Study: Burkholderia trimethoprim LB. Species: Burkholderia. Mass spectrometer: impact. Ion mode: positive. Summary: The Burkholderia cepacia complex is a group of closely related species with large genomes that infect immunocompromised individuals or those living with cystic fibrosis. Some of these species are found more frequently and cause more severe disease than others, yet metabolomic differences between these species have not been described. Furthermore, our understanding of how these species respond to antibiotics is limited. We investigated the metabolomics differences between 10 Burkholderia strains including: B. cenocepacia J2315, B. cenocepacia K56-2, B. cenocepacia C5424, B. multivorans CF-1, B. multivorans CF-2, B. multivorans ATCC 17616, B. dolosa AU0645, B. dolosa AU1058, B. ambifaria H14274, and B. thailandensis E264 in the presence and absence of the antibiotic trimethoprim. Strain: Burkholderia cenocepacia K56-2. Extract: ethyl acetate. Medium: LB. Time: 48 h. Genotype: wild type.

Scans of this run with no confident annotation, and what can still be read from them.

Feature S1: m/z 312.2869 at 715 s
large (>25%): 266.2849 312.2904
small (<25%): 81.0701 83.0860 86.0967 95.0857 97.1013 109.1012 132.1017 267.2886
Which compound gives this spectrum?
Peaks explained: 109.1012 C8H13+, 95.0857 C7H11+, 83.0860 C6H11+, 81.0701 C6H9+. The ion is C19H38NO2+.

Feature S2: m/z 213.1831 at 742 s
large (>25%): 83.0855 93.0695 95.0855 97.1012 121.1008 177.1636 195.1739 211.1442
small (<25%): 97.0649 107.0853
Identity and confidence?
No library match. Formula: undetermined. Mass differences fit H2O to 195.1739, 2 H2O to 177.1636. By mass alone: 97.1012 C7H13+, 97.0649 C6H9O+, 95.0855 C7H11+, 83.0855 C6H11+.

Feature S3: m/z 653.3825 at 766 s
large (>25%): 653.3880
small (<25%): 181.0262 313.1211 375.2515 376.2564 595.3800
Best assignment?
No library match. Tentative formulas, best first: C33H58NaO11+, score 0.28.

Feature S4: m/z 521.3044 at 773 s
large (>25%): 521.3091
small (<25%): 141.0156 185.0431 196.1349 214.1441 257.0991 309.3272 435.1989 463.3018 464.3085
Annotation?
Tentative composition C27H46NaO8+. This scan alone may not settle the call.

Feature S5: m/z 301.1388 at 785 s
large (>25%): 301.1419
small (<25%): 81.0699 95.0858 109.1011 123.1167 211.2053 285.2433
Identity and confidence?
Fragments: 109.1011 C8H13+, 95.0858 C7H11+, 81.0699 C6H9+. Tentative composition C16H22NaO4+.

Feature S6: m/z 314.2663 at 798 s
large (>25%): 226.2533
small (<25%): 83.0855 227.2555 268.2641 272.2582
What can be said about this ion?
Fragments: 272.2582 C16H34NO2+, 268.2641 C17H34NO+, 226.2533 C15H32N+, 83.0855 C6H11+. Tentatively 2-acetamidohexadecanoic acid, CCCCCCCCCCCCCCC(NC(C)=O)C(=O)O or a related isomer (C18H35NO3, [M+H]+). Class: Carboxylic acids and derivatives. Estimated probability 0.68.
Ranked candidates for C18H35NO3 [M+H]+: 2-acetamidohexadecanoic acid, CCCCCCCCCCCCCCC(NC(C)=O)C(=O)O: 0.68; 2-acetamido-4-hexyldecanoic acid, CCCCCCC(CCCCCC)CC(NC(C)=O)C(=O)O: 0.04; other: 0.28

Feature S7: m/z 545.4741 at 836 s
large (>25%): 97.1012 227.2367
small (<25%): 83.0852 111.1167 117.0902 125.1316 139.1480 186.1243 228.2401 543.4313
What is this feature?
Tentative composition C32H65O6+. This ion alone may not settle the call. Estimated probability 0.63.

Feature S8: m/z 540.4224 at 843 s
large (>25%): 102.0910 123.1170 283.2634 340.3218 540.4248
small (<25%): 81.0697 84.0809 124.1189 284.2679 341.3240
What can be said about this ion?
Fragment formulas: 340.3218 C21H42NO2+, 283.2634 C18H35O2+, 102.0910 C5H12NO+. C31H58NO6+; most likely C31H57NO6 as [M+H]+. No structure assigned. Class: Fatty Acyls. Estimated probability 0.79.
Ranked candidates for C31H57NO6 [M+H]+: CCCCCCCCCCCCCCCC(=O)OCCN1C(C)(C)CC(OC(=O)CCC(=O)O)CC1(C)C (in silico): 0.23; other: 0.77
